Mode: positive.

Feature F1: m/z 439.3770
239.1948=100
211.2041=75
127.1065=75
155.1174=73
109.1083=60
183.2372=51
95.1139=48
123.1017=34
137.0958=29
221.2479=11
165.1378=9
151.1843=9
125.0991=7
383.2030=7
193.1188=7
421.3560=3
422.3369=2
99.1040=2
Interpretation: Ion formula probably C27H51O4+. This scan alone may not settle the call. Some main peaks are unassigned, so the spectrum may be mixed. It comes off at 1556 s.

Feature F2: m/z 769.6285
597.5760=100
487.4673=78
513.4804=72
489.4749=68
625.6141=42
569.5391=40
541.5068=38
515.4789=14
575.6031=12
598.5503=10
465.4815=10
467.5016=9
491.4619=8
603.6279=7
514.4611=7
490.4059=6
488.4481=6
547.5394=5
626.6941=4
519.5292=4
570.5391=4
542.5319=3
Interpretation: Ion formula probably C47H86NaO6+. This scan alone may not settle the call. It comes off at 1558 s.

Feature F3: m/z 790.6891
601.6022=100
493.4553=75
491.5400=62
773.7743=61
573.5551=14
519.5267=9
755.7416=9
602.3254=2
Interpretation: The ion is C49H92NO6+. This scan alone may not settle the call. It comes off at 1560 s.

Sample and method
Sample origin: Homo sapiens
Mass spectrometer: LTQ Velos ETD
Study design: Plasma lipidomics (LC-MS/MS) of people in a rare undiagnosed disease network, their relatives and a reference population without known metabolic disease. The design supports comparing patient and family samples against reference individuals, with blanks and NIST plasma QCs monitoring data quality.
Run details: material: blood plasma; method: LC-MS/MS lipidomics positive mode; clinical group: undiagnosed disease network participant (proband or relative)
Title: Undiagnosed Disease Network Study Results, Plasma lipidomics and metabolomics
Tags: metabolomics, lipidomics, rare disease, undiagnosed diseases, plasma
